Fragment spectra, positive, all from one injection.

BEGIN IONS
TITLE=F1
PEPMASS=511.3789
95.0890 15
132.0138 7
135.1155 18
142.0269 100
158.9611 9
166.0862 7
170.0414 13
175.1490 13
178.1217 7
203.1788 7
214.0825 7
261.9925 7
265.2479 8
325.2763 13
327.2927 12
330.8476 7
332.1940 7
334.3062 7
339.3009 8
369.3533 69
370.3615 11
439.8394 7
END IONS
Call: Ion formula probably C33H51O4+. (p = 0.82). tR 418 s.
Assigned peaks: m/z 369.3533 C27H45+; m/z 325.2763 C20H37O3+; m/z 203.1788 C15H23+; m/z 175.1490 C13H19+

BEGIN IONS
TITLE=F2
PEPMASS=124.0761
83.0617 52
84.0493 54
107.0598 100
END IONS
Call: Ion formula probably C7H10NO+. A better scan would help confirm this. tR 459 s.

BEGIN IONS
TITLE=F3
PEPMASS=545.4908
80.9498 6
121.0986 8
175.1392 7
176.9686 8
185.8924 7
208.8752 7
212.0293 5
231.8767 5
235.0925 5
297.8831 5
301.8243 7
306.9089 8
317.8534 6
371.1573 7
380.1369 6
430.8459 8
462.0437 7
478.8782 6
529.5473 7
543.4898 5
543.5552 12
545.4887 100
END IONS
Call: Ion formula probably C34H66NaO3+. Another ion of the same compound would help confirm this. tR 519 s.

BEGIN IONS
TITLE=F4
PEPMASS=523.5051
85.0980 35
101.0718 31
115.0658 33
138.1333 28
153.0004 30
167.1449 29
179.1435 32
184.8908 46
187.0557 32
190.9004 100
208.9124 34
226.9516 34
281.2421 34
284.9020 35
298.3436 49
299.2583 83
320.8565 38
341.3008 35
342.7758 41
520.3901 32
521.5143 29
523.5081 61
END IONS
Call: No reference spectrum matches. No confident formula. Low-mass fragments fit 101.0718 C4H9N2O+. tR 520 s.

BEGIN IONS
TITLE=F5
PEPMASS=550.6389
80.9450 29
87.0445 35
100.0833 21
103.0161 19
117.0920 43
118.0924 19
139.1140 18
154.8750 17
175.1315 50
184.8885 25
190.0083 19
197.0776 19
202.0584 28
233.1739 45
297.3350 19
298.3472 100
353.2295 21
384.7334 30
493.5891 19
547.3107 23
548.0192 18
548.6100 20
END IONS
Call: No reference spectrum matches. No confident formula. Low-mass fragments fit 117.0920 C6H13O2+, 87.0445 C4H7O2+. tR 520 s.

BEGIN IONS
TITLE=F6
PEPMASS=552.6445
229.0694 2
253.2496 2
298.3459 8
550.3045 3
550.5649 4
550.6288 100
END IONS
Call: Ion formula probably C38H82N+. tR 522 s.

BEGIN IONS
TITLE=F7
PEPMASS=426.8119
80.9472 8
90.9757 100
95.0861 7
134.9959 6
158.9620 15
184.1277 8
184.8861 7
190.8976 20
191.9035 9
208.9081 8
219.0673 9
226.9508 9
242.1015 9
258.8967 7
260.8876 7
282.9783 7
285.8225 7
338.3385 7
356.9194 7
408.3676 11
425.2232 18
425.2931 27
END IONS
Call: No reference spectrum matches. No confident formula. Low-mass fragments fit 95.0861 C7H11+. tR 551 s.

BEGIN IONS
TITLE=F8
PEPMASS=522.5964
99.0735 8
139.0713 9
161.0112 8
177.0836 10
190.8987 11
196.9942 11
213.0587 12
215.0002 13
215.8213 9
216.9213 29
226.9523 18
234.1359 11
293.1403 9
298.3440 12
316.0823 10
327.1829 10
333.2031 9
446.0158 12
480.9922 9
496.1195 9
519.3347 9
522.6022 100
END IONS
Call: Ion formula probably C36H76N+. tR 606 s.

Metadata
MS platform: impact
Run type: blank
Method: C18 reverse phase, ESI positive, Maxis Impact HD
Study: Malawi Legume Study
